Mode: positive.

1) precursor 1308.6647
**large [>50%]** 259.1443 [C15H19N2O2+], 283.1653 [C14H23N2O4+]
**medium [10-50%]** 255.1705 [C13H23N2O3+], 486.2475, 158.0839 [C10H10N2+•], 140.0709 [C7H10NO2+], 388.1871, 395.1924, 160.0758 [C10H10NO+], 231.1493 [C14H19N2O+], 304.1446 [C19H18N3O+], 144.1021 [C7H14NO2+], 499.2551, 117.0577 [C8H7N+•], 130.0658 [C9H8N+], 332.1392, 112.0761 [C6H10NO+], 489.2249, 587.3090, 199.1083 [C9H15N2O3+], 360.1655 [C16H26NO8+], 120.0813 [C8H10N+], 159.0917 [C10H11N2+], 300.1921 [C14H26N3O4+], 468.2369, 430.2343, 157.0761 [C10H9N2+], 469.2432, 475.2331, 535.2562, 339.1800, 487.2521, 646.3241, 170.0598 [C11H8NO+], 317.1280
**small [<10%]** 588.3142
What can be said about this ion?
Tentative composition C70H90N11O14+. This ion alone may not settle the call. Confidence 0.56. Observed at 9.5 min.

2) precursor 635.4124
**large [>50%]** 209.1290 [C11H17N2O2+], 322.2129 [C17H28N3O3+]
**medium [10-50%]** 86.0973 [C5H12N+], 181.1339 [C10H17N2O+], 421.2813 [C22H37N4O4+], 323.2161, 213.1606 [C11H21N2O2+], 185.1652 [C10H21N2O+], 393.2862, 210.1327, 215.1395 [C10H19N2O3+]
**small [<10%]** 117.0550 [C5H9O3+], 337.2526 [C24H33O+], 310.1767 [C15H24N3O4+], 294.2175 [C16H28N3O2+], 412.2833, 422.2842, 72.0820 [C4H10N+], 319.2424 [C24H31+], 296.1967 [C15H26N3O3+], 314.2075 [C15H28N3O4+], 282.1811, 394.2850, 182.1378, 68.0510
Annotation?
Likely formula C32H54N6O7 ([M+H]+, ion C32H55N6O7+). Class: Carboxylic acids and derivatives. Confidence 0.85. Observed at 9.5 min.

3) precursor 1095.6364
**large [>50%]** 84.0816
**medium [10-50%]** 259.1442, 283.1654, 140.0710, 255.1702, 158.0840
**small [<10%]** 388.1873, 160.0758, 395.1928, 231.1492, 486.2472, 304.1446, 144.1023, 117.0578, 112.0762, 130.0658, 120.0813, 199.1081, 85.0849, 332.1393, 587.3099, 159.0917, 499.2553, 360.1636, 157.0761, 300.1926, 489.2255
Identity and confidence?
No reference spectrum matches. Formula: undetermined. Fragments with one fitting formula: 144.1023 C7H14NO2+, 140.0710 C7H10NO2+, 130.0658 C9H8N+, 112.0762 C6H10NO+, 84.0816 C5H10N+. Possible markers: 84.0816 (lysine or pipecolate immonium). Observed at 9.5 min.

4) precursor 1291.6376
**large [>50%]** 255.1703 [C13H23N2O3+], 283.1655 [C14H23N2O4+], 395.1924, 160.0758 [C10H10NO+]
**medium [10-50%]** 259.1444 [C15H19N2O2+], 117.0577 [C8H7N+•], 140.0710 [C7H10NO2+], 158.0840 [C10H10N2+•], 360.1661, 304.1446 [C19H18N3O+], 130.0658 [C9H8N+], 144.1022 [C7H14NO2+], 486.2473, 388.1885, 112.0762 [C6H10NO+], 120.0812 [C8H10N+], 231.1494 [C14H19N2O+], 199.1082 [C9H15N2O3+], 159.0921 [C10H11N2+], 489.2250, 300.1923 [C14H26N3O4+], 282.1574 [C12H20N5O3+], 170.0601 [C11H8NO+], 256.1748, 396.1953, 499.2542, 284.1693, 339.1792, 157.0762 [C10H9N2+], 297.1602 [C18H21N2O2+], 423.2385, 316.1784 [C16H22N5O2+], 225.0656 [C13H9N2O2+], 352.1890, 469.2437, 316.1205
What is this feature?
Likely formula C35H43N5O7 ([2M+H]+, ion C70H87N10O14+). This ion alone may not settle the call. Confidence 0.78. Observed at 9.5 min.

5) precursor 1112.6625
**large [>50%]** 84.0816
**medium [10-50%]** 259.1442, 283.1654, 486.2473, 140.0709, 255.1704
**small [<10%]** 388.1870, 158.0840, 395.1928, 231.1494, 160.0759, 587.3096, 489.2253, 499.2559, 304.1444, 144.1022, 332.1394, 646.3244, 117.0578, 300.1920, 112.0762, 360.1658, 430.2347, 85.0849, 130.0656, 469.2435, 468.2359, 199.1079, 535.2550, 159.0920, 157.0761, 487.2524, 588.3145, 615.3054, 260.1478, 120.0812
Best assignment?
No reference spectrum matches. Formula: undetermined. Fragments with one fitting formula: 144.1022 C7H14NO2+, 140.0709 C7H10NO2+, 84.0816 C5H10N+. Possible markers: 84.0816 (lysine or pipecolate immonium). Observed at 9.5 min.

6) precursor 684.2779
**large [>50%]** 329.1059 [C19H18KN2O+], 337.2527, 465.1900, 423.1424 [C20H24KN4O4+]
**medium [10-50%]** 466.3310, 451.2143, 477.1895 [C24H30KN4O4+], 330.1118, 524.2053, 552.1983 [C26H33KN4O7+•], 412.2854, 496.2048, 384.1321, 523.1927, 654.2610, 469.1977, 380.1857, 484.3409, 319.2420, 248.1288, 269.1043 [C14H13N4O2+], 338.2550, 433.2005, 115.0757 [C6H11O2+], 412.1289, 413.2867 [C30H37O+], 467.3358, 410.1343, 247.1204, 382.1428, 265.1078, 363.1216, 414.2999, 461.1927, 452.2124, 488.2672
Identity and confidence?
Tentative composition C35H43KN5O7+. This ion alone may not settle the call. Confidence 0.73. Observed at 9.5 min.

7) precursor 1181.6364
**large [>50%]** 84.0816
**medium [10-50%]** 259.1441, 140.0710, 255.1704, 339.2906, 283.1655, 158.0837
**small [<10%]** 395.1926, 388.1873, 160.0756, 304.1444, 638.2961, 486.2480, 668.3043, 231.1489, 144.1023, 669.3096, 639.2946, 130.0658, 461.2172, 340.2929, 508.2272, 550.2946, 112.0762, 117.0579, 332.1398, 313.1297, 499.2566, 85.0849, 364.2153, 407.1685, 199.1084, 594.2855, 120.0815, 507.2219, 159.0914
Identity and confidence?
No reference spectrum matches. Formula: undetermined. Fragments with one fitting formula: 144.1023 C7H14NO2+, 140.0710 C7H10NO2+, 130.0658 C9H8N+, 112.0762 C6H10NO+, 84.0816 C5H10N+. Possible markers: 84.0816 (lysine or pipecolate immonium). Observed at 9.5 min.

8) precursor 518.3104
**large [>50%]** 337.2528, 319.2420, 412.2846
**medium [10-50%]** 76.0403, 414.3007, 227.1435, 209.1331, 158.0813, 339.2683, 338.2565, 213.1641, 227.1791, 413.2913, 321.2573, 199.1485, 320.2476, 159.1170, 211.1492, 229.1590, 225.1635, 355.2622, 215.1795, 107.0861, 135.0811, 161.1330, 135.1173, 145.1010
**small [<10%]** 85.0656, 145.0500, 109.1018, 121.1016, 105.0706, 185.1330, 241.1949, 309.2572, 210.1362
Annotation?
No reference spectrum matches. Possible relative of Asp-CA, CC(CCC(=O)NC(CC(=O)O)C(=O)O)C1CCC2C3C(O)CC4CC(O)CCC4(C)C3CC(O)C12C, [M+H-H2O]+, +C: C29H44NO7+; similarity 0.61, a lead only. Ranked ion formulas (unconfirmed): C29H44NO7+ (92% of fragment height). Assuming C29H44NO7+: peaks explained: 414.3007 C26H40NO3+, 413.2913 C23H41O6+, 412.2846 C26H38NO3+, 339.2683 C24H35O+, 337.2528 C24H33O+, 321.2573 C24H33+, 319.2420 C24H31+, 309.2572 C23H33+, 241.1949 C18H25+, 229.1590 C16H21O+, 227.1791 C17H23+, 227.1435 C16H19O+, 225.1635 C17H21+, 215.1795 C16H23+, 213.1641 C16H21+, 211.1492 C16H19+, 209.1331 C16H17+, 199.1485 C15H19+, 185.1330 C14H17+, 161.1330 C12H17+, 159.1170 C12H15+, 158.0813 C7H12NO3+, 145.1010 C11H13+, 145.0500 C6H9O4+, 135.1173 C10H15+, 135.0811 C9H11O+, 121.1016 C9H13+, 109.1018 C8H13+, 107.0861 C8H11+, 105.0706 C8H9+, 85.0656 C5H9O+. Observed at 9.5 min.

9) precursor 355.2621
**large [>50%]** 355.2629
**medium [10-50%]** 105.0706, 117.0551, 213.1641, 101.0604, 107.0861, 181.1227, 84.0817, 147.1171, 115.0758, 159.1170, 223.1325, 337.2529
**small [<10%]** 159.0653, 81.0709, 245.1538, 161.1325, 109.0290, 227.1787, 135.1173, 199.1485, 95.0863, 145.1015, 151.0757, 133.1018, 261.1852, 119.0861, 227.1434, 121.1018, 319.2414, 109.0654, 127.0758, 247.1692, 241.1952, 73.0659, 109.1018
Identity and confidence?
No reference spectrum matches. Formula: undetermined. Mass differences fit H2O to 337.2529, 2 H2O to 319.2414. Fragments with one fitting formula: 161.1325 C12H17+, 159.1170 C12H15+, 147.1171 C11H15+, 145.1015 C11H13+, 135.1173 C10H15+, 133.1018 C10H13+, 127.0758 C7H11O2+, 121.1018 C9H13+, 119.0861 C9H11+, 117.0551 C5H9O3+, 115.0758 C6H11O2+, 109.1018 C8H13+, 109.0654 C7H9O+, 109.0290 C6H5O2+, 107.0861 C8H11+, 105.0706 C8H9+, 101.0604 C5H9O2+, 95.0863 C7H11+, 84.0817 C5H10N+, 81.0709 C6H9+. Possible markers: 84.0817 (lysine or pipecolate immonium). Observed at 9.5 min.

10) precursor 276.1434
**large [>50%]** 105.0706 [C8H9+], 73.0658 [C4H9O+]
**medium [10-50%]** 129.0552 [C6H9O3+], 120.0813, 143.0706, 166.0865 [C9H12NO2+], 115.0757 [C6H11O2+]
**small [<10%]** 133.0865 [C6H13O3+], 101.0605 [C5H9O2+], 61.0295 [C2H5O2+], 113.0601 [C6H9O2+], 171.1016 [C9H15O3+], 85.0657 [C5H9O+], 86.0973, 111.0445 [C6H7O2+], 57.0710 [C4H9+], 74.0691, 55.0553 [C4H7+], 106.0738, 71.0866 [C5H11+], 71.0501, 243.1590, 130.0585, 95.0863, 101.0240
What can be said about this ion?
Tentative composition C12H22NO6+. Confidence 0.84. Observed at 9.5 min.

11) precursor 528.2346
**large [>50%]** 227.0835 [C12H16ClO2+]
**medium [10-50%]** 117.0551 [C5H9O3+], 229.0804, 135.0809 [C9H11O+], 228.0868, 175.1233
**small [<10%]** 173.0964 [C12H13O+], 57.0346 [C3H5O+]
Best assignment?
Tentative composition C26H39ClNO8+. Class: Benzene and substituted derivatives. Confidence 0.81. Observed at 9.5 min.

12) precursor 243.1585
**large [>50%]** 71.0866 [C5H11+]
**medium [10-50%]** 243.1591 [C13H23O4+ (precursor)], 101.0241 [C4H5O3+], 173.0811 [C8H13O4+ loss of C5H10], 97.1020 [C7H13+]
**small [<10%]** 73.0658 [C4H9O+], 72.0899, 127.0759 [C7H11O2+], 119.0343, 118.0866
Which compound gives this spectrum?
Tentative composition C13H23O4+. Confidence 0.71. Observed at 9.5 min.

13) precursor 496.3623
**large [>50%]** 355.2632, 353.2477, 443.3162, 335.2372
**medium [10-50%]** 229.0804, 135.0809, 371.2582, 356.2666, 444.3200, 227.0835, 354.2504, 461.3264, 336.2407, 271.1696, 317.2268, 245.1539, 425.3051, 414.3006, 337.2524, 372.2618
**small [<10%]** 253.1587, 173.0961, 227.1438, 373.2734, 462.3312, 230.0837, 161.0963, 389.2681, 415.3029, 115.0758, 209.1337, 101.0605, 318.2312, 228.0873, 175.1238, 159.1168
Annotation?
Composition C28H50NO6+; not identified further. Some main peaks are unassigned, so the spectrum may be mixed. Observed at 9.5 min.

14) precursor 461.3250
**large [>50%]** 461.3259 [C28H45O5+ (precursor)]
**medium [10-50%]** 335.2372, 353.2475, 127.0759 [C7H11O2+], 317.2273, 443.3160 [C28H43O4+ loss of H2O], 354.2514, 336.2409, 371.2589 [C24H35O3+ loss of C4H10O2]
**small [<10%]** 271.1703 [C18H23O2+], 253.1590 [C18H21O+], 73.0658 [C4H9O+], 245.1534 [C16H21O2+], 227.1432 [C16H19O+], 105.0706 [C8H9+], 115.0758 [C6H11O2+], 95.0862 [C7H11+], 199.0963 [C10H15O4+], 209.1330 [C16H17+], 101.0604 [C5H9O2+], 117.0548 [C5H9O3+], 211.1482 [C16H19+], 235.1479 [C18H19+], 143.0708, 355.2609, 225.1629, 318.2294, 133.1017 [C10H13+], 444.3174, 127.0396 [C6H7O3+], 107.0862 [C8H11+], 121.1017 [C9H13+], 297.1854, 85.0656 [C5H9O+], 129.0552 [C6H9O3+], 135.1170 [C10H15+]
What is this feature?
Composition C28H45O5+; not identified further. Class: Steroids and steroid derivatives. Confidence 0.98. Observed at 9.5 min.

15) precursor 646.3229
**large [>50%]** 84.0817 [C5H10N+]
**medium [10-50%]** 259.1445 [C15H19N2O2+], 140.0710 [C7H10NO2+]
**small [<10%]** 255.1702 [C13H23N2O3+], 160.0759 [C10H10NO+], 158.0842, 283.1655 [C14H23N2O4+], 144.1024 [C7H14NO2+], 120.0813 [C8H10N+], 395.1927 [C18H27N4O6+], 85.0849, 112.0761 [C6H10NO+], 231.1498 [C14H19N2O+], 130.0657 [C9H8N+], 199.1083 [C9H15N2O3+], 304.1451, 117.0579
Best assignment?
Likely formula C35H43N5O7 ([M+H]+, ion C35H44N5O7+). Class: Carboxylic acids and derivatives. Confidence 0.86. Observed at 9.5 min.
Possible structures for C35H43N5O7 [M+H]+ (probability): apicidin F, COn1cc(CC2N=C(O)C(CCCCCC(=O)O)N=C(O)C3CCCCN3C(=O)C(Cc3ccccc3)N=C2O)c2ccccc21 (0.14); not listed (0.86)

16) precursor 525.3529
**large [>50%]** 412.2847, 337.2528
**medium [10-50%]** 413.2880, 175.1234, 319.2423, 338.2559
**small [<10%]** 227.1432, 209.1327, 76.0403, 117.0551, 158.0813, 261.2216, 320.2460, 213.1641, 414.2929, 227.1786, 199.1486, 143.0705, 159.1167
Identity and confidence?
Likely formula C28H45NO7 ([M+NH4]+, ion C28H49N2O7+). Observed at 9.5 min.

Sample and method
Organism or sample type: Fusarium fujikuroi
Mass spectrometer: Q Exactive
Medium: high-nitrogen ICI medium (60 mM NH4NO3)
Material: culture extract
Treatment: unconditioned medium control
Project: Fusarium
Tags: Co-Culture 10% ICI 100% ICI
